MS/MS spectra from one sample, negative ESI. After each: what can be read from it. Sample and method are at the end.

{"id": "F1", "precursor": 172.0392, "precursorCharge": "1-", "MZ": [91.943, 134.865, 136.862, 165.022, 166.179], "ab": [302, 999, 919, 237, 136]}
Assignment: Likely inorganic or metal-containing ion. tR 13.3 min. Energy setting: 30.

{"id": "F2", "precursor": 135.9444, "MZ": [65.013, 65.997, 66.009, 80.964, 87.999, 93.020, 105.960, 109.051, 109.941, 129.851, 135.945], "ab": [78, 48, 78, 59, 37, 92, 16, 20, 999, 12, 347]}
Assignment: Likely inorganic or metal-containing ion. This scan alone may not settle the call. The spectrum may be mixed. tR 13.4 min. Energy setting: 30.

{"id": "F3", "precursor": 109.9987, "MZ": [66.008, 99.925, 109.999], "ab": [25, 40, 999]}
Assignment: Likely inorganic or metal-containing ion. This scan alone may not settle the call. tR 13.4 min. Energy setting: 30.

{"id": "F4", "precursor": 265.1487, "MZ": [96.959, 150.075, 164.997, 165.026, 265.149], "ab": [937, 51, 59, 109, 999], "assignment": ["HO4S-", "", "", "", "C12H25O4S- precursor"]}
Assignment: Ion C12H25O4S-, likely [M-H]- of C12H26O4S; structure open. Class: Organic sulfuric acids and derivatives. tR 13.4 min. Energy setting: 30.
Ranked candidates for C12H26O4S [M-H]-: 30% Dodecyl sulfate, CCCCCCCCCCCCOS(=O)(=O)O | 5% dodecan-5-yl hydrogen sulfate, CCCCCCCC(CCCC)OS(=O)(=O)O | 4% dodecan-4-yl hydrogen sulfate, CCCCCCCCC(CCC)OS(=O)(=O)O | 3% 7-methylundecyl hydrogen sulfate, CCCCC(C)CCCCCCOS(=O)(=O)O | 3% dodecan-6-yl hydrogen sulfate, CCCCCCC(CCCCC)OS(=O)(=O)O | 55% something else

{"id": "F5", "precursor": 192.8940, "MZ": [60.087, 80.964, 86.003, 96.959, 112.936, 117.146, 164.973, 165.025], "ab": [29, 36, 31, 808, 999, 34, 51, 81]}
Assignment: Likely inorganic or metal-containing ion. tR 13.3 min. Energy setting: 30.

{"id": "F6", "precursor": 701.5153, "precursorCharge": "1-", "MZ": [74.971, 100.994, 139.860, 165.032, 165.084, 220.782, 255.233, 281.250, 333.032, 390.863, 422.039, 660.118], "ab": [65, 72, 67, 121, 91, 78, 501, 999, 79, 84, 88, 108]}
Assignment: Ion formula probably C39H74O8P-. This scan alone may not settle the call. tR 13.4 min. Energy setting: 30.

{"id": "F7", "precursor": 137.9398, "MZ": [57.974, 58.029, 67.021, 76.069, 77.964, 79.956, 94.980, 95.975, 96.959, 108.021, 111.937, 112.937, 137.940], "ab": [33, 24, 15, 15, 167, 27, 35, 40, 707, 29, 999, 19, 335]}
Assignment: Likely inorganic or metal-containing ion. tR 13.4 min. Energy setting: 30.

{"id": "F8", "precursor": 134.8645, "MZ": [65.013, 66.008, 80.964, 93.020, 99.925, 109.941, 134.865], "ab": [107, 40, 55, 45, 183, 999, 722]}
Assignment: Likely inorganic or metal-containing ion. The spectrum may be mixed. tR 13.3 min. Energy setting: 30.

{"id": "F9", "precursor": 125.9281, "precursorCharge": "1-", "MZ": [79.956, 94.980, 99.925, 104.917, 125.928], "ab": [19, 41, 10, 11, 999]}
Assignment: Likely inorganic or metal-containing ion. tR 13.4 min. Energy setting: 30.

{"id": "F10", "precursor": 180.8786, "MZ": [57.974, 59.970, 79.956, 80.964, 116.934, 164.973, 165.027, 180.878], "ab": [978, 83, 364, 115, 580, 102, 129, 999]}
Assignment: Likely inorganic or metal-containing ion. tR 13.3 min. Energy setting: 30.

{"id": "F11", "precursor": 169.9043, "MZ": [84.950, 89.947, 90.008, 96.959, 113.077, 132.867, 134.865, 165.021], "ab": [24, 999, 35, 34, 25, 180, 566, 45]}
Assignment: Likely inorganic or metal-containing ion. The spectrum may be mixed. tR 13.4 min. Energy setting: 30.

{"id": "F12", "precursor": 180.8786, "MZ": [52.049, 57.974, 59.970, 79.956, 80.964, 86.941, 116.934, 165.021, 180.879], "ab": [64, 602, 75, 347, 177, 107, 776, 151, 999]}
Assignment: Likely inorganic or metal-containing ion. tR 13.4 min. Energy setting: 30.

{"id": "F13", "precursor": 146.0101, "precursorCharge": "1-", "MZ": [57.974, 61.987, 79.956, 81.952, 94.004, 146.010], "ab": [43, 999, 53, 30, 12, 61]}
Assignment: Likely inorganic or metal-containing ion. This scan alone may not settle the call. tR 13.4 min. Energy setting: 30.

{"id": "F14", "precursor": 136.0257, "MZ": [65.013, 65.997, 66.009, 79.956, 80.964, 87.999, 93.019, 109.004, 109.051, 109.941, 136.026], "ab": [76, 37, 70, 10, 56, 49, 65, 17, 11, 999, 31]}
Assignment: Ion C4H2N5O-, likely [M-H]- of C4H3N5O; structure open. Much of the strong signal is not assigned to this ion. The spectrum may be mixed. tR 13.3 min. Energy setting: 30.

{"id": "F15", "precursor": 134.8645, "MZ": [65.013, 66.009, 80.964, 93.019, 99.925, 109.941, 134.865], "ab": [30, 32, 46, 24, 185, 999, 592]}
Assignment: Likely inorganic or metal-containing ion. The spectrum may be mixed. tR 13.4 min. Energy setting: 30.

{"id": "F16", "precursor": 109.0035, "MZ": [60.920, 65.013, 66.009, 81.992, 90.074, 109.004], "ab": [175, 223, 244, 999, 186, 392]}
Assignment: Neutral losses: HCN to 81.992, CO2 to 65.013. tR 13.3 min. Energy setting: 30.

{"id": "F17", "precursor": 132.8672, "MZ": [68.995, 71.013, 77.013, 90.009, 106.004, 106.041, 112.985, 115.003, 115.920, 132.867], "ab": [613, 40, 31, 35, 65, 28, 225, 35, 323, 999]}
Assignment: Unknown. tR 13.3 min. Energy setting: 30.

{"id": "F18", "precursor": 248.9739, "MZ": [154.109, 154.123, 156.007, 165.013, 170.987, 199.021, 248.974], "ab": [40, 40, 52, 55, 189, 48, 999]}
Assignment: Likely inorganic or metal-containing ion. This scan alone may not settle the call. tR 13.4 min. Energy setting: 30.

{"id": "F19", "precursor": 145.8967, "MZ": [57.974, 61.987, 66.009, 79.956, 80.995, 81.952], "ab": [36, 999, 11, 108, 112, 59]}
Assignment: Likely inorganic or metal-containing ion. The spectrum may be mixed. tR 13.3 min. Energy setting: 30.

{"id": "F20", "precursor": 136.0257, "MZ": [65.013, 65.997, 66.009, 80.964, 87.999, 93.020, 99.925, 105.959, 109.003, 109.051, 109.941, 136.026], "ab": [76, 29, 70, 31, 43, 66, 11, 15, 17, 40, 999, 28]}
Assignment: Ion C4H2N5O-, likely [M-H]- of C4H3N5O; structure open. Much of the strong signal is not assigned to this ion. The spectrum may be mixed. tR 13.4 min. Energy setting: 30.

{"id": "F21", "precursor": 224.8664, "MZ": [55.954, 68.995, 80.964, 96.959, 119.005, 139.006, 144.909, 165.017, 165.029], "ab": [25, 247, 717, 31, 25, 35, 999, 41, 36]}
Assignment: Likely inorganic or metal-containing ion. tR 13.3 min. Energy setting: 30.

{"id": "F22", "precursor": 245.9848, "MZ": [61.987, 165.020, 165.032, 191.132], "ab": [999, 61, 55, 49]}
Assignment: Likely inorganic or metal-containing ion. This scan alone may not settle the call. tR 13.3 min. Energy setting: 30.

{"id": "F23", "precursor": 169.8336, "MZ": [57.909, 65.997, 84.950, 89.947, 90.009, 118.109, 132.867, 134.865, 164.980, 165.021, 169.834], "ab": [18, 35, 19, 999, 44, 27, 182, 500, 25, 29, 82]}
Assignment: Likely inorganic or metal-containing ion. The spectrum may be mixed. tR 13.3 min. Energy setting: 30.

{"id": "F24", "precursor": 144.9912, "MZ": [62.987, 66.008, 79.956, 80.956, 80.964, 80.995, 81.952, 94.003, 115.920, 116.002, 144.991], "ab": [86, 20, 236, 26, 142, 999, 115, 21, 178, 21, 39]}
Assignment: Likely inorganic or metal-containing ion. tR 13.3 min. Energy setting: 30.

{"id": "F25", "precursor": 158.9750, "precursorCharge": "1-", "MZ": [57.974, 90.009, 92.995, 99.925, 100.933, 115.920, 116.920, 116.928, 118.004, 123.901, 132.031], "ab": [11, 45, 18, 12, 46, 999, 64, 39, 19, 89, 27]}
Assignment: Likely inorganic or metal-containing ion. tR 13.3 min. Energy setting: 30.

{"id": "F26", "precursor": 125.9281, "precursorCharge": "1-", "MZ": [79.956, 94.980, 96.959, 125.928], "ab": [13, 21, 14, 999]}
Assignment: Likely inorganic or metal-containing ion. This scan alone may not settle the call. tR 13.3 min. Energy setting: 30.

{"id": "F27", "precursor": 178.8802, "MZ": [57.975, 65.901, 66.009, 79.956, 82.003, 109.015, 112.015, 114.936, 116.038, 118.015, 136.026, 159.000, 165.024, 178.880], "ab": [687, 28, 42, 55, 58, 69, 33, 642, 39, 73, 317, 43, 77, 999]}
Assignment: Likely inorganic or metal-containing ion. tR 13.3 min. Energy setting: 30.

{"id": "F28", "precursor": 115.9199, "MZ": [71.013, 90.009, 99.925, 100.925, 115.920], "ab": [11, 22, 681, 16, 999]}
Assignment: Likely inorganic or metal-containing ion. tR 13.4 min. Energy setting: 30.

{"id": "F29", "precursor": 139.0063, "precursorCharge": "1-", "MZ": [79.956, 94.980, 95.976, 96.959, 97.930, 113.934, 139.006], "ab": [25, 68, 11, 999, 122, 73, 249], "assignment": ["", "CH3O3S-", "", "HO4S-", "", "", "C3H7O4S- precursor"]}
Assignment: Ion C3H7O4S-, likely [M-H]- of C3H8O4S; structure open. tR 13.4 min. Energy setting: 30.
Ranked candidates for C3H8O4S [M-H]-: 24% propan-2-yl hydrogen sulfate, CC(C)OS(=O)(=O)O | 21% propyl hydrogen sulfate, CCCOS(=O)(=O)O | 5% 2-hydroxypropane-1-sulfonic acid, CC(O)CS(=O)(=O)O | 50% something else

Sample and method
Organism or sample type: Homo sapiens
MS platform: Thermo Q Exactive Orbitrap
Time: 24 h
Material: cultured cells
Strain: T24 bladder cancer cell line
Method: negative mode, reversed phase
Treatment: normoxia (control)
This injection: sample source: T24 cells
Title: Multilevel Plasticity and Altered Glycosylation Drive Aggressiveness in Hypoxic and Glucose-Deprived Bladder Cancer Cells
